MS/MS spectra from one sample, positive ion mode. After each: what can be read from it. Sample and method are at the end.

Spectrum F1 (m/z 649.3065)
(155.0701,100)
(173.0807,35) = C8H13O4+
(217.1068,34) = C10H17O5+
(111.0443,18) = C6H7O2+
(633.3112,14)
(649.3060,13) = C30H49O15+ precursor
(156.0735,8)
(83.0497,7) = C5H7O+
(389.1802,6) = C18H29O9+
(129.0547,5) = C6H9O3+
Call: Tentative composition C30H49O15+. RT = 319 s.
Ranked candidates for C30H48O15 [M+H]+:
- 22% O=C1CCCCC(=O)OCCOCCOC(=O)CCCCC(=O)OCCOCCOC(=O)CCCCC(=O)OCCOCCO1 (in silico)
- 78% none of these

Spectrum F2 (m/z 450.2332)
(155.0701,100)
(433.2065,77) = C20H33O10+ (NH3 lost)
(173.0807,23) = C8H13O4+
(434.2098,22)
(217.1068,19) = C10H17O5+
(111.0443,15) = C6H7O2+
(156.0735,10)
(389.1802,10) = C18H29O9+ (C2H7NO lost)
(83.0497,5) = C5H7O+
(129.0546,4)
Call: Likely 1,4,7,14,17,20-hexaoxacyclohexacosane-8,13,21,26-tetrone, O=C1CCCCC(=O)OCCOCCOC(=O)CCCCC(=O)OCCOCCO1 (C20H32O10, [M+NH4]+). Class: Carboxylic acids and derivatives. RT = 319 s.
Ranked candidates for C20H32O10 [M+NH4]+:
- 74% 1,4,7,14,17,20-hexaoxacyclohexacosane-8,13,21,26-tetrone, O=C1CCCCC(=O)OCCOCCOC(=O)CCCCC(=O)OCCOCCO1
- 26% none of these

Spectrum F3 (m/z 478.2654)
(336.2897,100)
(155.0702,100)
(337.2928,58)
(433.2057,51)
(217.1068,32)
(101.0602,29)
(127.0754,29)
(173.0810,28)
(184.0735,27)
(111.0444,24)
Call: By mass alone: 111.0444 C6H7O2+, 101.0602 C5H9O2+. No confident formula. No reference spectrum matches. RT = 321 s

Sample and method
Organism or sample type: Homo sapiens
MS platform: Q Exactive
Preparation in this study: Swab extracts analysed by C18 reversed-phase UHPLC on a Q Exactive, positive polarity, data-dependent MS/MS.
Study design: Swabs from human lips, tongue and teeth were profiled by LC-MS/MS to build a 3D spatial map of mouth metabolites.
Material: mouth swab
Method: C18 RP-UHPLC, Q Exactive, positive mode
Project: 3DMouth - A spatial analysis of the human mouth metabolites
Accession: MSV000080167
